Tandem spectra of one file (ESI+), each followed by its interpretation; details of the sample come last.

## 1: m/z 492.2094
145.0860 / 100 C7H13O3+,
127.0754 / 19 C7H11O2+,
295.1324 / 18 C19H19O3+,
313.1429 / 15 C19H21O4+,
71.0494 / 12 C4H7O+,
277.1219 / 10,
131.0703 / 8 C6H11O3+,
85.0285 / 5 C4H5O2+,
113.0597 / 5 C6H9O2+,
191.0915 / 4 C8H15O5+,
145.0495 / 3
Call: Ion C21H34NO12+, likely [M+NH4]+ of C21H30O12; structure open. Estimated probability 0.89. Elutes at 2.8 min.

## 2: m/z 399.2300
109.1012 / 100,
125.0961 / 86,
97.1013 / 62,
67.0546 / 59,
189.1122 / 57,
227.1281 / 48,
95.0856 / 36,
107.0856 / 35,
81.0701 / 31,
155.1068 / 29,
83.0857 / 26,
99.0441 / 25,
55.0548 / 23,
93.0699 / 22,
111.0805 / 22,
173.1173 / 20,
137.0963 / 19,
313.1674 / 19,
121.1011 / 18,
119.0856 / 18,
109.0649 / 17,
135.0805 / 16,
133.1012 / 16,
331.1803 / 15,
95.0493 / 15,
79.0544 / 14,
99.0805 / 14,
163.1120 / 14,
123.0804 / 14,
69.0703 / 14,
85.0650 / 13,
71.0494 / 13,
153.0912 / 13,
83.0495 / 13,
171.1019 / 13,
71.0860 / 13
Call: Low-mass fragments fit 119.0856 C9H11+, 109.1012 C8H13+, 107.0856 C8H11+, 97.1013 C7H13+, 95.0856 C7H11+, 93.0699 C7H9+, 85.0650 C5H9O+, 83.0857 C6H11+, 83.0495 C5H7O+, 81.0701 C6H9+, 79.0544 C6H7+, 71.0860 C5H11+, 71.0494 C4H7O+, 69.0703 C5H9+, 67.0546 C5H7+, 55.0548 C4H7+. Ranked ion formulas (unconfirmed): C20H35N2O4S+ (score 0.10, explains 96%); C21H36O5P+ (score 0.10, explains 96%). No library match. Elutes at 4.5 min.

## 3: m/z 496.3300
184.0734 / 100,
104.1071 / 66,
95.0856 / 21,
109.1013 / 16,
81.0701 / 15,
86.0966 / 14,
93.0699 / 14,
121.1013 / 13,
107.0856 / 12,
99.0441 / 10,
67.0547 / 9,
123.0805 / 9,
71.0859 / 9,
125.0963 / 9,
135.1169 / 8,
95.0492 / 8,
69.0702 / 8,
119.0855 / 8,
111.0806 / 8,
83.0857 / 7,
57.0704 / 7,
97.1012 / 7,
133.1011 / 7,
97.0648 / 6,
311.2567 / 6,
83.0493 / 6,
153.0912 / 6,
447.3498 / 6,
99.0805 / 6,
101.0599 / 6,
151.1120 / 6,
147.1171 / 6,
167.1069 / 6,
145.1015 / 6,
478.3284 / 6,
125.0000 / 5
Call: Low-mass fragments fit 147.1171 C11H15+, 145.1015 C11H13+, 135.1169 C10H15+, 119.0855 C9H11+, 109.1013 C8H13+, 107.0856 C8H11+, 104.1071 C5H14NO+, 97.1012 C7H13+, 95.0856 C7H11+, 93.0699 C7H9+, 86.0966 C5H12N+, 83.0857 C6H11+, 83.0493 C5H7O+, 81.0701 C6H9+, 71.0859 C5H11+, 69.0702 C5H9+, 67.0547 C5H7+, 57.0704 C4H9+. Commonly read as 104.1071 (choline), though other structures fit. Ranked ion formulas (unconfirmed): C24H50NO7S+ (score 0.15, explains 100%). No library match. Elutes at 5.2 min.

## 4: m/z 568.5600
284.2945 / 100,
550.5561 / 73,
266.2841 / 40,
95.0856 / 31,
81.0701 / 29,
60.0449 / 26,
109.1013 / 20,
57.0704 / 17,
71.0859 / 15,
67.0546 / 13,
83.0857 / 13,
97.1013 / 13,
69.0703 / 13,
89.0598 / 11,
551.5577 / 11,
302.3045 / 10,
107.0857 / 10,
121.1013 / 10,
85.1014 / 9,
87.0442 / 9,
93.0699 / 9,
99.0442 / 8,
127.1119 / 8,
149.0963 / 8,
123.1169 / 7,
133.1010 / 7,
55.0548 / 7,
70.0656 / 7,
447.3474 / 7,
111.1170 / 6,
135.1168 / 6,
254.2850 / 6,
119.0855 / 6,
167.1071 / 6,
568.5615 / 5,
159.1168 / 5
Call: Low-mass fragments fit 159.1168 C12H15+, 135.1168 C10H15+, 123.1169 C9H15+, 119.0855 C9H11+, 111.1170 C8H15+, 109.1013 C8H13+, 107.0857 C8H11+, 97.1013 C7H13+, 95.0856 C7H11+, 93.0699 C7H9+, 89.0598 C4H9O2+, 87.0442 C4H7O2+, 85.1014 C6H13+, 83.0857 C6H11+, 81.0701 C6H9+, 71.0859 C5H11+, 70.0656 C4H8N+, 69.0703 C5H9+, 67.0546 C5H7+, 60.0449 C2H6NO+, 57.0704 C4H9+, 55.0548 C4H7+. No confident formula. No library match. Elutes at 5.8 min.

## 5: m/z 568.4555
137.0962 / 100 C9H13O+,
155.1068 / 43 C9H15O2+,
93.0700 / 31 C7H9+,
95.0856 / 24 C7H11+,
81.0701 / 22 C6H9+,
119.0857 / 19 C9H11+,
109.1013 / 19 C8H13+,
99.0442 / 16 C5H7O2+,
133.1012 / 14,
149.0962 / 12,
107.0856 / 12 C8H11+,
147.1167 / 10 C11H15+,
121.1012 / 9,
145.1013 / 9 C11H13+,
111.0807 / 9 C7H11O+,
277.1437 / 8 C16H21O4+,
167.1069 / 8 C10H15O2+,
277.1800 / 8 C17H25O3+,
533.3831 / 8,
193.1224 / 8 C12H17O2+,
105.0700 / 8 C8H9+,
183.1020 / 8 C10H15O3+,
57.0705 / 8 C4H9+,
97.0649 / 8 C6H9O+,
141.0912 / 8 C8H13O2+,
159.1171 / 7 C12H15+,
123.0805 / 7,
259.1695 / 7 C17H23O2+,
79.0545 / 7 C6H7+,
135.1171 / 7 C10H15+,
151.0756 / 7 C9H11O2+,
175.1115 / 7 C12H15O+,
83.0857 / 7 C6H11+,
195.1015 / 7 C11H15O3+,
109.0648 / 7 C7H9O+,
67.0546 / 6 C5H7+
Call: Tentative composition C33H62NO6+. A better scan would help confirm this. Estimated probability 0.73. Elutes at 6.0 min.

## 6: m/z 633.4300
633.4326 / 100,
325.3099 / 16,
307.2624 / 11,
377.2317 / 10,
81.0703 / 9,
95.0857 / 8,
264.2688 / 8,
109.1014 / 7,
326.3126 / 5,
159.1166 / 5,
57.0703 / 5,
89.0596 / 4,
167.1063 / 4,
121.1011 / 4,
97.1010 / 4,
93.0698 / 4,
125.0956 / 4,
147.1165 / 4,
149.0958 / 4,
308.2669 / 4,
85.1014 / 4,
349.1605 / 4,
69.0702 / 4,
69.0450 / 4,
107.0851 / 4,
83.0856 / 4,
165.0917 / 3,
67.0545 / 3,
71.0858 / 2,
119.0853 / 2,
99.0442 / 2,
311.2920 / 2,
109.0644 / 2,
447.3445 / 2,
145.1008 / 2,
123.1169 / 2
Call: Low-mass fragments fit 159.1166 C12H15+, 147.1165 C11H15+, 145.1008 C11H13+, 123.1169 C9H15+, 119.0853 C9H11+, 109.1014 C8H13+, 107.0851 C8H11+, 97.1010 C7H13+, 95.0857 C7H11+, 93.0698 C7H9+, 89.0596 C4H9O2+, 85.1014 C6H13+, 83.0856 C6H11+, 81.0703 C6H9+, 71.0858 C5H11+, 69.0702 C5H9+, 69.0450 C3H5N2+, 67.0545 C5H7+, 57.0703 C4H9+. Commonly read as 89.0596 (polyethylene glycol unit), though other structures fit. No confident formula. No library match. Elutes at 6.3 min.

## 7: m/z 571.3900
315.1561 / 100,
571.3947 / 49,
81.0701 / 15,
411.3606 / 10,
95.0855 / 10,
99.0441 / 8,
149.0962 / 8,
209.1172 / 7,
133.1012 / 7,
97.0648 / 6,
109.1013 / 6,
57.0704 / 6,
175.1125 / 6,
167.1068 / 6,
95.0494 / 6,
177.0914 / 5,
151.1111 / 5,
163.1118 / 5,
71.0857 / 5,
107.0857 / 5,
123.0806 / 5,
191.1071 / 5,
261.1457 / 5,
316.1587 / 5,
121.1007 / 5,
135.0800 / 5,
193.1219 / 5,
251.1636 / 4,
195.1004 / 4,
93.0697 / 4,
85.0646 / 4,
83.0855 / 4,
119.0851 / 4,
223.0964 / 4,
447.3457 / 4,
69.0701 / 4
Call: Low-mass fragments fit 109.1013 C8H13+, 107.0857 C8H11+, 95.0855 C7H11+, 95.0494 C6H7O+, 81.0701 C6H9+, 71.0857 C5H11+, 57.0704 C4H9+. No confident formula. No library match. Elutes at 6.4 min.

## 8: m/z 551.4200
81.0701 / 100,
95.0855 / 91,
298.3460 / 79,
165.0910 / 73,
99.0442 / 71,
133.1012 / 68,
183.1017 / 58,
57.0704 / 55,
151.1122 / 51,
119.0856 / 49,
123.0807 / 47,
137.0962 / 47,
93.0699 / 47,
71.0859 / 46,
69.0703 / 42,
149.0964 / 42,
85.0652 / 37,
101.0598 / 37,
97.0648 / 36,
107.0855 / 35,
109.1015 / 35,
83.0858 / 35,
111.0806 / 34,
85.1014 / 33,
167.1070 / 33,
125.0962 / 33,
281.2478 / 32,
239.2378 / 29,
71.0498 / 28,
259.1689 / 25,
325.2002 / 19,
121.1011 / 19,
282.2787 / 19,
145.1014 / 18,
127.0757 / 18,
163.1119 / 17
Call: Low-mass fragments fit 151.1122 C10H15O+, 145.1014 C11H13+, 127.0757 C7H11O2+, 119.0856 C9H11+, 109.1015 C8H13+, 107.0855 C8H11+, 95.0855 C7H11+, 93.0699 C7H9+, 85.1014 C6H13+, 85.0652 C5H9O+, 83.0858 C6H11+, 81.0701 C6H9+, 71.0859 C5H11+, 71.0498 C4H7O+, 69.0703 C5H9+, 57.0704 C4H9+. Ranked ion formulas (unconfirmed): C35H55N2O3+ (score 0.37, explains 100%). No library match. Elutes at 6.4 min.

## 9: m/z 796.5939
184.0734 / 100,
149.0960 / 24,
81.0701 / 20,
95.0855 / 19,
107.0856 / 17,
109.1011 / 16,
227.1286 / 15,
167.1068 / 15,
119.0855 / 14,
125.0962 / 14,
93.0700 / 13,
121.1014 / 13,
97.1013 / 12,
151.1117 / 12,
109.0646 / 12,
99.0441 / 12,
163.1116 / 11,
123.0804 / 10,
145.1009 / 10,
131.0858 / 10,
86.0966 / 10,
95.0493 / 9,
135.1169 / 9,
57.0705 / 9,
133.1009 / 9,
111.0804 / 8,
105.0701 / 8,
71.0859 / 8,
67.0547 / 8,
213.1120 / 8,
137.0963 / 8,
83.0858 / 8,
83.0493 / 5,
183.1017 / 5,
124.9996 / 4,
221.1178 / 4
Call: Low-mass fragments fit 145.1009 C11H13+, 137.0963 C9H13O+, 135.1169 C10H15+, 131.0858 C10H11+, 119.0855 C9H11+, 109.1011 C8H13+, 107.0856 C8H11+, 105.0701 C8H9+, 97.1013 C7H13+, 95.0855 C7H11+, 93.0700 C7H9+, 86.0966 C5H12N+, 83.0858 C6H11+, 81.0701 C6H9+, 71.0859 C5H11+, 67.0547 C5H7+, 57.0705 C4H9+. No confident formula. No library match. Elutes at 6.9 min.

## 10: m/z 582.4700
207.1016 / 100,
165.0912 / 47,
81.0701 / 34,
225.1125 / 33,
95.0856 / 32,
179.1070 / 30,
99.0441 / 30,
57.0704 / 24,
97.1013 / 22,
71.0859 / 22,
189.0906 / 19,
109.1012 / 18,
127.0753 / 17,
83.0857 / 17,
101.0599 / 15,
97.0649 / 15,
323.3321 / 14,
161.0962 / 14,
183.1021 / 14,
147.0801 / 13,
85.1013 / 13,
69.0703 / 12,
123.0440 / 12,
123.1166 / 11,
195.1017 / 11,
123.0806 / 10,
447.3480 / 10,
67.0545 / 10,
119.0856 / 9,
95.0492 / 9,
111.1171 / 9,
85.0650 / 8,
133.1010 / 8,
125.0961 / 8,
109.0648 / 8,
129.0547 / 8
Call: Low-mass fragments fit 123.1166 C9H15+, 119.0856 C9H11+, 111.1171 C8H15+, 109.1012 C8H13+, 97.1013 C7H13+, 95.0856 C7H11+, 85.1013 C6H13+, 85.0650 C5H9O+, 83.0857 C6H11+, 81.0701 C6H9+, 71.0859 C5H11+, 69.0703 C5H9+, 67.0545 C5H7+, 57.0704 C4H9+. Ranked ion formulas (unconfirmed): C34H64NO6+ (score 0.33, explains 100%). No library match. Elutes at 7.3 min.

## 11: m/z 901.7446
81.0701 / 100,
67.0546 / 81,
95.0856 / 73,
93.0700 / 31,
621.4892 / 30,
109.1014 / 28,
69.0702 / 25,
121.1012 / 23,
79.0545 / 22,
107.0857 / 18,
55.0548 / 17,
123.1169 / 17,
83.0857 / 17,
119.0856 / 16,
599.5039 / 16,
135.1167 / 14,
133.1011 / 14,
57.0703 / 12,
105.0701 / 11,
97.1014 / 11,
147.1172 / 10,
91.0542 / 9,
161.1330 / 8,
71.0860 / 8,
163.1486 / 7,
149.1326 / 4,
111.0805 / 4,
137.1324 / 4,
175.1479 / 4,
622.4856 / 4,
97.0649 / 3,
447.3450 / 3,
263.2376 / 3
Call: Low-mass fragments fit 163.1486 C12H19+, 161.1330 C12H17+, 147.1172 C11H15+, 135.1167 C10H15+, 123.1169 C9H15+, 119.0856 C9H11+, 109.1014 C8H13+, 107.0857 C8H11+, 105.0701 C8H9+, 97.1014 C7H13+, 95.0856 C7H11+, 93.0700 C7H9+, 91.0542 C7H7+, 83.0857 C6H11+, 81.0701 C6H9+, 79.0545 C6H7+, 71.0860 C5H11+, 69.0702 C5H9+, 67.0546 C5H7+, 57.0703 C4H9+, 55.0548 C4H7+. No confident formula. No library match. Elutes at 7.4 min.

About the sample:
Source: Homo sapiens
MS platform: Q Exactive
Method: C18 positive ESI, Q Exactive
Material: vagina
Clinical group: healthy
Extract: ethanol-water (9:1)
Project: Amerindians UrbanizationGradient
